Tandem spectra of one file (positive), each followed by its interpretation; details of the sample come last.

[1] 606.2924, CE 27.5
86.097: 21 [C5H12N+] / 91.951: 3 / 104.107: 100 [C5H14NO+] / 162.956: 2 / 547.222: 12 [C27H41KO7P+ (loss of C3H9N)]
ID: Likely the lipid LPC 22:6 (C30H50NO7P, [M+K]+). This ion alone may not settle the call. Observed at 2.4 min.

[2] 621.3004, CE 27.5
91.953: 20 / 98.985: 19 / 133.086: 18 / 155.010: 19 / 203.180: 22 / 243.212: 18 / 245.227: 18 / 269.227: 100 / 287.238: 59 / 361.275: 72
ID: Formula candidates: C29H50O12P+ 0.16. Observed at 2.3 min.

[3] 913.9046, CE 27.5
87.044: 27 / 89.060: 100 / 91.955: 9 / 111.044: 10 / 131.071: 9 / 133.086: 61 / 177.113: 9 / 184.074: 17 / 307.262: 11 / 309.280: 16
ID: Small ions: 89.060 C4H9O2+, 87.044 C4H7O2+. Commonly read as 89.060 (polyethylene glycol unit), though other structures fit. The spectrum may be mixed. Observed at 2.4 min.

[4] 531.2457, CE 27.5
91.949: 13 / 91.954: 15 / 104.108: 16 / 146.982: 57 [C2H5NaO4P+] / 184.075: 13 / 312.692: 10 / 407.260: 12 [C25H36NaO3+] / 479.486: 10 / 487.224: 10 / 531.250: 100 [C27H41NaO7P+ (precursor)]
ID: Tentative composition C27H41NaO7P+. This ion alone may not settle the call. Observed at 2.4 min.

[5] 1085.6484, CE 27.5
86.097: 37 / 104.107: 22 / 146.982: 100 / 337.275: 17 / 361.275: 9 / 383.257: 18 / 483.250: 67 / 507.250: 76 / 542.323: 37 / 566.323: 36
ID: Small ions: 104.107 C5H14NO+, 86.097 C5H12N+. Commonly read as 104.107 (choline), though other structures fit. Observed at 2.5 min.

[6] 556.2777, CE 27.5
86.097: 24 [C5H12N+] / 91.952: 3 / 104.107: 100 [C5H14NO+] / 162.957: 7 [C2H5KO4P+] / 379.827: 2 / 497.206: 15 [C23H39KO7P+ (loss of C3H9N)] / 556.281: 4 [C26H48KNO7P+ (precursor)]
ID: Likely the lipid LPC 18:3 (C26H48NO7P, [M+K]+). Observed at 2.3 min.

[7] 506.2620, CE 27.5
86.097: 12 [C5H12N+] / 91.952: 5 / 104.107: 100 [C5H14NO+] / 184.074: 50 / 447.193: 10 [C19H37KO7P+ (loss of C3H9N)] / 488.312: 4 / 506.260: 3 [C22H46KNO7P+ (precursor)]
ID: A weak lead: LPC 14:0, C22H46NO7P, [M+K]+. Observed at 2.3 min.

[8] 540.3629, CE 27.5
55.947: 5 / 86.097: 5 [C5H12N+] / 91.948: 8 / 91.954: 9 / 104.107: 76 [C5H14NO+] / 184.074: 100 [C5H15NO4P+] / 232.212: 5 / 454.896: 5 / 522.356: 7 [C26H53NO7P+ (loss of H2O)] / 540.365: 18 [C26H55NO8P+ (precursor)]
ID: A weak lead: LPC 18:0;O, C26H54NO8P, [M+H]+. Observed at 1.9 min.

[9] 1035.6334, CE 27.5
87.045: 11 [C4H7O2+] / 89.060: 24 / 91.953: 22 / 104.107: 65 [C5H14NO+] / 133.087: 10 / 184.074: 100 [C5H15NO4P+] / 468.307: 17 / 518.327: 10 / 602.803: 9 / 887.247: 9
ID: Tentative composition C52H97N2O14P2+. This ion alone may not settle the call. Observed at 2.4 min.

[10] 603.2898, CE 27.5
98.985: 17 [H4O4P+] / 155.011: 100 [C3H8O5P+] / 175.149: 12 [C13H19+] / 189.164: 18 [C14H21+] / 203.180: 26 [C15H23+] / 245.227: 16 [C18H29+] / 259.243: 15 [C19H31+] / 269.227: 84 [C20H29+] / 287.238: 96 [C20H31O+] / 361.275: 32 [C23H37O3+]
ID: Tentative composition C29H48O11P+. Observed at 2.3 min.

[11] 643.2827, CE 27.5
91.949: 15 / 91.954: 12 / 176.993: 15 [C3H7NaO5P+] / 265.010: 36 / 283.020: 100 / 361.275: 21 / 463.221: 84 / 481.231: 22 / 571.487: 11 / 643.287: 48 [C29H49NaO12P+ (precursor)]
ID: A weak lead: LPI 20:4, C29H49O12P, [M+Na]+. A better scan would help confirm this. Observed at 2.3 min.

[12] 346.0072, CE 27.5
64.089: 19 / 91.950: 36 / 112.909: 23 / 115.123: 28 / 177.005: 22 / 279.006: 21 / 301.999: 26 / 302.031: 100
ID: Reads as inorganic or metal-containing ion. A better scan would help confirm this. Observed at 2.0 min.

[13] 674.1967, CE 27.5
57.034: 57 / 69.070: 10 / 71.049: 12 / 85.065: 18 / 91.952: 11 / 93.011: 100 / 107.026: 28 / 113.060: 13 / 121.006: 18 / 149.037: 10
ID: Small ions: 69.070 C5H9+, 57.034 C3H5O+. Formula candidates: C32H37NO13P+ 0.22; C39H33NO8P+ 0.19. Observed at 1.8 min.

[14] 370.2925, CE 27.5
60.081: 15 [C3H10N+] / 85.029: 100 [C4H5O2+] / 109.102: 2 / 121.102: 3 / 144.102: 3 / 191.180: 4 [C14H23+] / 209.191: 4 / 311.223: 10 [C18H31O4+ (loss of C3H9N)] / 370.296: 59 [C21H40NO4+ (precursor)]
ID: C21H40NO4+; most likely C21H40NO4 as [M]+. No structure assigned. Likely class: Fatty Acyls. Observed at 1.9 min.

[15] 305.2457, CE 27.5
91.952: 2 / 123.044: 6 [C7H7O2+] / 235.170: 50 [C15H23O2+ (loss of C5H10)] / 305.248: 100 [C20H33O2+ (precursor)]
ID: Tentative composition C20H33O2+. Observed at 2.1 min.

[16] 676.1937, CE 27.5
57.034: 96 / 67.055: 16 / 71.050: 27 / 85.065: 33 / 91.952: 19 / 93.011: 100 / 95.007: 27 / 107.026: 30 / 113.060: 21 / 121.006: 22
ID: Small ions: 67.055 C5H7+, 57.034 C3H5O+. Observed at 1.8 min.

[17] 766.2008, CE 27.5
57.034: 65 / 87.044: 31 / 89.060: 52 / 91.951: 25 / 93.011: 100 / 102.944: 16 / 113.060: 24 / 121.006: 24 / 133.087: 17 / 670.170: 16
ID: Small ions: 89.060 C4H9O2+, 87.044 C4H7O2+, 57.034 C3H5O+. Commonly read as 89.060 (polyethylene glycol unit), though other structures fit. Observed at 2.0 min.

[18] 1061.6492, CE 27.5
86.097: 30 [C5H12N+] / 104.107: 59 [C5H14NO+] / 146.982: 76 [C2H5NaO4P+] / 184.074: 83 / 337.274: 23 / 359.257: 9 / 483.250: 100 / 494.325: 14 / 542.323: 62 / 568.342: 13
ID: Tentative composition C52H100N2NaO14P2+. Observed at 2.5 min.

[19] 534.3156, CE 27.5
62.885: 2 / 86.097: 9 [C5H12N+] / 99.906: 3 / 104.107: 70 [C5H14NO+] / 125.001: 4 / 174.876: 2 / 184.074: 100 [C5H15NO4P+] / 234.825: 3 / 368.760: 3 / 534.321: 8 [C26H49NO8P+ (precursor)]
ID: Likely the lipid PC 18:2 (C26H48NO8P, [M+H]+). A better scan would help confirm this. Observed at 1.9 min.

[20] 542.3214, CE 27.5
86.097: 9 [C5H12N+] / 91.949: 2 / 91.955: 3 / 104.107: 61 [C5H14NO+] / 125.001: 2 / 146.982: 3 / 184.074: 100 [C5H15NO4P+] / 524.315: 3 / 542.328: 3 [C28H49NO7P+ (precursor)]
ID: Likely the lipid LPC 20:5 (C28H48NO7P, [M+H]+). Observed at 2.1 min.

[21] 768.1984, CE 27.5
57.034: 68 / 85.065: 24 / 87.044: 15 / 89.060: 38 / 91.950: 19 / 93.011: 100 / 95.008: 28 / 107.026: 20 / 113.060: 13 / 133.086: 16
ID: Small ions: 89.060 C4H9O2+, 87.044 C4H7O2+, 57.034 C3H5O+. Commonly read as 89.060 (polyethylene glycol unit), though other structures fit. Observed at 2.0 min.

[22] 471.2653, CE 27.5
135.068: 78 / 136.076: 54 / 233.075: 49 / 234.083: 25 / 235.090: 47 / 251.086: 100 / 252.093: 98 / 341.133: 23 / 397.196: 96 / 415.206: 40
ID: Mass differences fit C4H8 to 415.206. Observed at 2.3 min.

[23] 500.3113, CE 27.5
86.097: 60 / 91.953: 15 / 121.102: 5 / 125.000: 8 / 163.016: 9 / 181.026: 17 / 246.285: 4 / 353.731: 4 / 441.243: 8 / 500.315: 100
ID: Small ions: 121.102 C9H13+, 86.097 C5H12N+. Commonly read as 86.097 (leucine or isoleucine immonium), though other structures fit. Formula candidates: C26H47NO6P+ 0.24. Observed at 2.3 min.

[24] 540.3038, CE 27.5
86.097: 23 [C5H12N+] / 91.953: 3 / 104.107: 100 [C5H14NO+] / 146.982: 49 [C2H5NaO4P+] / 335.259: 10 / 357.241: 8 / 481.234: 95 [C23H39NaO7P+ (loss of C3H9N)] / 540.308: 6 [C26H48NNaO7P+ (precursor)]
ID: C26H48NNaO7P+; most likely C26H48NO7P as [M+Na]+. No structure assigned. Observed at 2.2 min.

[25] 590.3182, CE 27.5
59.027: 4 / 86.097: 21 [C5H12N+] / 104.107: 100 [C5H14NO+] / 146.982: 28 [C2H5NaO4P+] / 385.274: 5 / 407.256: 8 / 487.222: 3 / 531.250: 83 [C27H41NaO7P+ (loss of C3H9N)]
ID: A weak lead: LPC 22:6, C30H50NO7P, [M+Na]+. Observed at 2.5 min.

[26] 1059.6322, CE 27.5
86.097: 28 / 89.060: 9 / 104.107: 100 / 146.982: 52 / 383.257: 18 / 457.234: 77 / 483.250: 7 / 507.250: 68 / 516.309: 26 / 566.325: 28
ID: Small ions: 104.107 C5H14NO+, 89.060 C4H9O2+, 86.097 C5H12N+. Commonly read as 104.107 (choline), 86.097 (leucine or isoleucine immonium), though other structures fit. Observed at 2.5 min.

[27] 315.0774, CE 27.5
57.070: 1 [C4H9+] / 91.951: 1 / 182.043: 6 [C6H9NNaO4+] / 203.048: 2 / 257.074: 4 [C8H14N2NaO6+ (loss of C2H2O2)] / 259.111: 1 / 315.081: 100 [C10H16N2NaO8+ (precursor)]
ID: Tentatively EDTA, O=C(O)CN(CCN(CC(=O)O)CC(=O)O)CC(=O)O (C10H16N2O8, [M+Na]+). Observed at 1.9 min.
Possible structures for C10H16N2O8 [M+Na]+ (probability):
- 70% EDTA, O=C(O)CN(CCN(CC(=O)O)CC(=O)O)CC(=O)O
- 30% not listed

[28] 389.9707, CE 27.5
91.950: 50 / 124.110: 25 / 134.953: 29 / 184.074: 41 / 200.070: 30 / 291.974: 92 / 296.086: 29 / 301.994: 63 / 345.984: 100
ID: Reads as inorganic or metal-containing ion. Observed at 2.0 min.

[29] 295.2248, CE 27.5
81.070: 13 [C6H9+] / 91.951: 15 / 95.086: 16 [C7H11+] / 99.081: 18 [C6H11O+] / 107.086: 12 [C8H11+] / 151.112: 12 [C10H15O+] / 165.128: 12 [C11H17O+] / 189.113: 11 / 277.217: 77 [C18H29O2+ (loss of H2O)] / 295.227: 100 [C18H31O3+ (precursor)]
ID: Tentative composition C18H31O3+. Likely class: Fatty Acyls. Observed at 2.0 min.

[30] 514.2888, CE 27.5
70.934: 3 / 86.097: 18 [C5H12N+] / 91.949: 6 / 91.954: 8 / 104.107: 100 [C5H14NO+] / 146.983: 16 [C2H5NaO4P+] / 184.074: 59 / 227.964: 4 / 309.242: 9 / 455.218: 40 [C21H37NaO7P+ (loss of C3H9N)]
ID: A weak lead: LPC 16:2, C24H46NO7P, [M+Na]+. Observed at 2.1 min.

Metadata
Sample origin: Mus musculus
Acquired on: Thermo Q Exactive Orbitrap
Medium: high-fat diet
Treatment: dimethyl fumarate
Material: blood plasma
Sample: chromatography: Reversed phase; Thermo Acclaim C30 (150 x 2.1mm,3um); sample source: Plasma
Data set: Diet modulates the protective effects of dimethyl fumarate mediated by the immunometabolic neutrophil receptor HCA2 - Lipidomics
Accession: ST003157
